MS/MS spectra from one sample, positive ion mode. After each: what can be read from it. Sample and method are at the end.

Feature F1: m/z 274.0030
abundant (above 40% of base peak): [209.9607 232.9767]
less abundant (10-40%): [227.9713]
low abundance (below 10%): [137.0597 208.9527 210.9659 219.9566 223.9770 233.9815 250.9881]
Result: Likely inorganic or metal-containing ion. (p = 0.80). It comes off at 342 s.

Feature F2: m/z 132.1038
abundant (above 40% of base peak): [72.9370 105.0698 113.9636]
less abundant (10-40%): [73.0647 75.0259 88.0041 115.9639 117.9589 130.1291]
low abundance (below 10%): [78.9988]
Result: Low-mass fragments fit 73.0647 C4H9O+. It comes off at 414 s.

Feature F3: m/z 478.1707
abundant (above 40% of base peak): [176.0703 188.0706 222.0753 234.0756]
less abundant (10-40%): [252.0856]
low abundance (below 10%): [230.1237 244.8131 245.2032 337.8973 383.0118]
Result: Candidate ion formulas, none certain: C23H28NO10+ (score 0.90, explains 71%). If C23H28NO10+: peaks explained: 252.0856 C12H14NO5+, 234.0756 C12H12NO4+, 222.0753 C11H12NO4+, 188.0706 C11H10NO2+, 176.0703 C10H10NO2+. It comes off at 322 s.

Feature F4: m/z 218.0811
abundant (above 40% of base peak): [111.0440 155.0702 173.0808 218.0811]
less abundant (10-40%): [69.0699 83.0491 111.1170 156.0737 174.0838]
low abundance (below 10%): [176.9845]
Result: Ion formula probably C12H12NO3+. Another ion of the same compound would help confirm this. It comes off at 337 s.

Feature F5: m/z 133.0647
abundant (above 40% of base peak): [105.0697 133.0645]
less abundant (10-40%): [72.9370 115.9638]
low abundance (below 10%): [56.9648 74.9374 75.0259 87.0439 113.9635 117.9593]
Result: The ion is C9H9O+. It comes off at 330 s.

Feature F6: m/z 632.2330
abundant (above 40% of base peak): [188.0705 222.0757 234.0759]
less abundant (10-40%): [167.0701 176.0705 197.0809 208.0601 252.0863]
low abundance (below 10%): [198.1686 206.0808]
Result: Candidate ion formulas, none certain: C31H38NO13+ (score 0.70, explains 79%). If C31H38NO13+: fragment formulas: 252.0863 C12H14NO5+, 234.0759 C12H12NO4+, 222.0757 C11H12NO4+, 208.0601 C10H10NO4+, 206.0808 C11H12NO3+, 197.0809 C10H13O4+, 188.0705 C11H10NO2+, 176.0705 C10H10NO2+, 167.0701 C9H11O3+. It comes off at 332 s.

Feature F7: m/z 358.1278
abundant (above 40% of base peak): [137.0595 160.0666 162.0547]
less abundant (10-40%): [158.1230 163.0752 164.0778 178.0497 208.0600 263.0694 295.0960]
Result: C19H20NO6+; most likely C19H19NO6 as [M+H]+. No structure assigned. (p = 0.79). It comes off at 414 s.
Peaks:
  137.0595: C8H9O2+
  162.0547: C9H8NO2+
  163.0752: C10H11O2+
  178.0497: C9H8NO3+
  208.0600: C10H10NO4+
  263.0694: C17H11O3+
  295.0960: C18H15O4+

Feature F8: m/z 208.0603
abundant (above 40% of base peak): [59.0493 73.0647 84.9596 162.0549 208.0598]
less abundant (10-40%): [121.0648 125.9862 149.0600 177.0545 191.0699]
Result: Ion formula probably C10H10NO4+. Another ion of the same compound would help confirm this. It comes off at 323 s.

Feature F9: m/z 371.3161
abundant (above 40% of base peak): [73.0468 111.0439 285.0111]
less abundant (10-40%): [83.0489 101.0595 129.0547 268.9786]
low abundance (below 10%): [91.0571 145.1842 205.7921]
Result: Likely siloxane background ion. (p = 0.95). It comes off at 325 s.

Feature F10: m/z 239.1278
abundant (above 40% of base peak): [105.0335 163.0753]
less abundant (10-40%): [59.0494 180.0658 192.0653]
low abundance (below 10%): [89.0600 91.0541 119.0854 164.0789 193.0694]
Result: Ion formula probably C13H19O4+. Another ion of the same compound would help confirm this. (p = 0.81). It comes off at 386 s.
Peaks:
  59.0494: C3H7O+
  89.0600: C4H9O2+
  91.0541: C7H7+
  105.0335: C7H5O+
  119.0854: C9H11+
  163.0753: C10H11O2+

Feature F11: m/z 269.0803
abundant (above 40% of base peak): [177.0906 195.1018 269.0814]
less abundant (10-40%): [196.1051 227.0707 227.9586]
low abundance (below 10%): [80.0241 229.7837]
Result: Precursor loses C2H2O to 227.0707. Low-mass fragments fit 80.0241 C3H2N3+. It comes off at 332 s.

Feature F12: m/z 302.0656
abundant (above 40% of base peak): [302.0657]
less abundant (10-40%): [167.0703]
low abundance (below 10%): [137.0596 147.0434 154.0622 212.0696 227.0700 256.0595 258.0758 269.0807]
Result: Ion formula probably C15H12NO6+. It comes off at 310 s.

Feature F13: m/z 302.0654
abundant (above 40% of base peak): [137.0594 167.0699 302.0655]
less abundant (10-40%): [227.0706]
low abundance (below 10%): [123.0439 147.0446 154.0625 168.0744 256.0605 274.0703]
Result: Ion formula probably C15H12NO6+. It comes off at 390 s.

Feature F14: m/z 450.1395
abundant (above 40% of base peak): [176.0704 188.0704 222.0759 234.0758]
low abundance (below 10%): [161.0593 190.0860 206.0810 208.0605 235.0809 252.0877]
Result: Ion formula probably C21H24NO10+. (p = 0.62). It comes off at 397 s.
Peaks:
  161.0593: C10H9O2+
  176.0704: C10H10NO2+
  188.0704: C11H10NO2+
  190.0860: C11H12NO2+
  206.0810: C11H12NO3+
  208.0605: C10H10NO4+
  222.0759: C11H12NO4+
  234.0758: C12H12NO4+

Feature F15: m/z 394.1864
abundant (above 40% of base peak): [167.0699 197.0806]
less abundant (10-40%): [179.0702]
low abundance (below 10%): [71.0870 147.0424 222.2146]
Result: Ion formula probably C20H28NO7+. (p = 0.73). It comes off at 398 s.
Peaks:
  167.0699: C9H11O3+
  179.0702: C10H11O3+
  197.0806: C10H13O4+

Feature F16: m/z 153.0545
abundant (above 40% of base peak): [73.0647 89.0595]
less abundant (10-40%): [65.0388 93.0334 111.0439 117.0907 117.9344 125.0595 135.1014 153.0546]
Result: The ion is C8H9O3+. It comes off at 354 s.

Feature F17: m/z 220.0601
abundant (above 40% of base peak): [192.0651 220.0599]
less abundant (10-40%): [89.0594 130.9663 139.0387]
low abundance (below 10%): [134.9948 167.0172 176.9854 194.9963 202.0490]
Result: Ion formula probably C11H10NO4+. (p = 0.84). It comes off at 350 s.
Ranked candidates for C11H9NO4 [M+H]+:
  4-hydroxy-8-methoxyquinoline-2-carboxylic acid, COc1cccc2c(O)cc(C(=O)O)nc12 7%
  5,8-dihydroxy-2-(methylamino)naphthalene-1,4-dione, CNC1=CC(=O)c2c(O)ccc(O)c2C1=O 5%
  other 88%
Peaks:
  139.0387: C7H7O3+
  192.0651: C10H10NO3+
  202.0490: C11H8NO3+
  220.0599: precursor

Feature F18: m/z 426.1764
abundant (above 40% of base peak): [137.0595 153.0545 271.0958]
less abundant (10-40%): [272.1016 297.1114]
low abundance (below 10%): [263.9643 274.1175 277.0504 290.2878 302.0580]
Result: Low-mass fragments fit 153.0545 C8H9O3+. It comes off at 405 s.

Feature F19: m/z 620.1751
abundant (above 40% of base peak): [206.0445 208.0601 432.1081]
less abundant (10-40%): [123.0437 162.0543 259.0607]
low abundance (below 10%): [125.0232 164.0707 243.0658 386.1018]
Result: Low-mass fragments fit 125.0232 C6H5O3+. Candidate ion formulas, none certain: C32H30NO12+ (score 0.44, explains 97%). It comes off at 394 s.

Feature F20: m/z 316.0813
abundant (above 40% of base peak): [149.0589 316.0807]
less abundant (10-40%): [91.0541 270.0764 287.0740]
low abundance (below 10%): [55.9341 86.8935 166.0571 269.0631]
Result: Ion formula probably C16H14NO6+. (p = 0.57). It comes off at 385 s.
Peaks:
  91.0541: C7H7+
  149.0589: C9H9O2+
  270.0764: C15H12NO4+
  316.0807: precursor

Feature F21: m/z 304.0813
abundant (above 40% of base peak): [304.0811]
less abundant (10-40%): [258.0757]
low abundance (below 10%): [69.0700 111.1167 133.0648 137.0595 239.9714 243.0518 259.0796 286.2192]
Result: Ion formula probably C15H14NO6+. (p = 0.58). It comes off at 401 s.
Peaks:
  69.0700: C5H9+
  133.0648: C9H9O+
  137.0595: C8H9O2+
  243.0518: C13H9NO4+•
  258.0757: C14H12NO4+
  304.0811: precursor

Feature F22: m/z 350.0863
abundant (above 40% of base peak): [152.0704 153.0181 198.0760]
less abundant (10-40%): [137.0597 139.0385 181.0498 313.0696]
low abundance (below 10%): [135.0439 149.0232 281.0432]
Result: C16H16NO8+; most likely C16H15NO8 as [M+H]+. No structure assigned. (p = 0.72). It comes off at 409 s.
Peaks:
  135.0439: C8H7O2+
  137.0597: C8H9O2+
  139.0385: C7H7O3+
  149.0232: C8H5O3+
  152.0704: C8H10NO2+
  153.0181: C7H5O4+
  181.0498: C9H9O4+
  198.0760: C9H12NO4+

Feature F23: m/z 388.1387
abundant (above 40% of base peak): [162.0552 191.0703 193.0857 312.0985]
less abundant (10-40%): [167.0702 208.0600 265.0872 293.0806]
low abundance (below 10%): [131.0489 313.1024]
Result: C20H22NO7+; most likely C20H21NO7 as [M+H]+. No structure assigned. (p = 0.86). It comes off at 378 s.
Peaks:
  131.0489: C9H7O+
  162.0552: C9H8NO2+
  167.0702: C9H11O3+
  191.0703: C11H11O3+
  193.0857: C11H13O3+
  208.0600: C10H10NO4+
  293.0806: C18H13O4+
  312.0985: C18H16O5+•

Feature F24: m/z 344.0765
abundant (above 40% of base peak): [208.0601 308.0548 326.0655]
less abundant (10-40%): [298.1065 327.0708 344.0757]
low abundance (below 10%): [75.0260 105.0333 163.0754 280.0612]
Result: C17H14NO7+; most likely C17H13NO7 as [M+H]+. No structure assigned. (p = 0.90). It comes off at 358 s.
Peaks:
  105.0333: C7H5O+
  208.0601: C10H10NO4+
  280.0612: C16H10NO4+
  308.0548: C17H10NO5+
  326.0655: C17H12NO6+
  344.0757: precursor

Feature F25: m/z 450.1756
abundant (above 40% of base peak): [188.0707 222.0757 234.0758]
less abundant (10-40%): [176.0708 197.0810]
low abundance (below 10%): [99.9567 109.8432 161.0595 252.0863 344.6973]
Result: Ion formula probably C22H28NO9+. Another ion of the same compound would help confirm this. (p = 0.63). It comes off at 375 s.
Peaks:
  161.0595: C10H9O2+
  176.0708: C10H10NO2+
  188.0707: C11H10NO2+
  197.0810: C10H13O4+
  222.0757: C11H12NO4+
  234.0758: C12H12NO4+
  252.0863: C12H14NO5+

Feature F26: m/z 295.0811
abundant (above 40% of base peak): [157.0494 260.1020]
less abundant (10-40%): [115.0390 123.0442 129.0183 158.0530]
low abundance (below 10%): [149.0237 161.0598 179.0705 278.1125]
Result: C14H15O7+; most likely C14H14O7 as [M+H]+. No structure assigned. (p = 0.83). It comes off at 387 s.
Peaks:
  115.0390: C5H7O3+
  123.0442: C7H7O2+
  129.0183: C5H5O4+
  149.0237: C8H5O3+
  157.0494: C7H9O4+
  161.0598: C10H9O2+
  179.0705: C10H11O3+

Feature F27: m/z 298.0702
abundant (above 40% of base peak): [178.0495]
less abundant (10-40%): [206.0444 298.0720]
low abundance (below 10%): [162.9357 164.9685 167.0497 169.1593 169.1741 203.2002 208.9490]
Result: Candidate ion formulas, none certain: C16H12NO5+ (score 0.58, explains 41%). Top candidate: [M+H]+ of C16H11NO5. If C16H12NO5+: fragments: 206.0444 C10H8NO4+, 178.0495 C9H8NO3+, 167.0497 C12H7O+. It comes off at 415 s.

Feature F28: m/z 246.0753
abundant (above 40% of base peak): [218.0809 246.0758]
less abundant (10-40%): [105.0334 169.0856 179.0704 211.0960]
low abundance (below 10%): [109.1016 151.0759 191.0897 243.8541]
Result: Precursor loses CO to 218.0809. Low-mass fragments fit 151.0759 C9H11O2+. It comes off at 331 s.

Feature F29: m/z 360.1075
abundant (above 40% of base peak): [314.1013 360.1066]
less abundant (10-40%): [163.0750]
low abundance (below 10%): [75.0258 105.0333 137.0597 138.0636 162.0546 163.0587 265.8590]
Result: Ion formula probably C18H18NO7+. (p = 0.65). It comes off at 370 s.
Peaks:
  105.0333: C7H5O+
  137.0597: C8H9O2+
  162.0546: C9H8NO2+
  163.0750: C10H11O2+
  314.1013: C17H16NO5+
  360.1066: precursor

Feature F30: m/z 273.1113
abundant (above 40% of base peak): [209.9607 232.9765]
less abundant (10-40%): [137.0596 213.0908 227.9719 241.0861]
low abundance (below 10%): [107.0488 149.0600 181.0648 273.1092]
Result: C16H17O4+; most likely C16H16O4 as [M+H]+. No structure assigned. Much of the strong signal is not assigned to this ion. It comes off at 352 s.

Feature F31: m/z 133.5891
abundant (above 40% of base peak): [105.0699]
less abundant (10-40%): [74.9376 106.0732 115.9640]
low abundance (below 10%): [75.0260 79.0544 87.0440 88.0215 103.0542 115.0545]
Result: No confident match or formula. It comes off at 410 s.

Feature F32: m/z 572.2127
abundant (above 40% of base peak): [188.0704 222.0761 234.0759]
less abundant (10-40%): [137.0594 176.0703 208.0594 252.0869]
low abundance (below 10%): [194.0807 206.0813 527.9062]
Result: Candidate ion formulas, none certain: C29H34NO11+ (score 0.73, explains 81%). If C29H34NO11+: peaks explained: 252.0869 C12H14NO5+, 234.0759 C12H12NO4+, 222.0761 C11H12NO4+, 208.0594 C10H10NO4+, 206.0813 C11H12NO3+, 194.0807 C10H12NO3+, 188.0704 C11H10NO2+, 176.0703 C10H10NO2+, 137.0594 C8H9O2+. It comes off at 341 s.

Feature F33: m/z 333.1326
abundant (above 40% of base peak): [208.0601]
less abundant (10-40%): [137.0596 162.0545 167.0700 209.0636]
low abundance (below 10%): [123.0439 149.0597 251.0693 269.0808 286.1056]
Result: Ion formula probably C18H21O6+. Much of the strong signal is not assigned to this ion. It comes off at 348 s.

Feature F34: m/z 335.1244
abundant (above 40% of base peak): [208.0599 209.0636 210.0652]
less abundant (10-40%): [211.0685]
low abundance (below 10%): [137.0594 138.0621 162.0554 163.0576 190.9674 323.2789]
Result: The ion is C19H20NaO4+. Another ion of the same compound would help confirm this. Much of the strong signal is not assigned to this ion. It comes off at 314 s.

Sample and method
Listed for the study as a whole: Aspergillaceae sp., Meruliaceae sp.
Mass spectrometer: Q Exactive Plus
Study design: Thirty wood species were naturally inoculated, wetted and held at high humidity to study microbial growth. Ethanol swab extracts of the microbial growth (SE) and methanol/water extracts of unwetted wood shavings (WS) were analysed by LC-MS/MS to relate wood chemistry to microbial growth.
Extract: 50/50 methanol/water
Material: unwetted wood shavings
Title: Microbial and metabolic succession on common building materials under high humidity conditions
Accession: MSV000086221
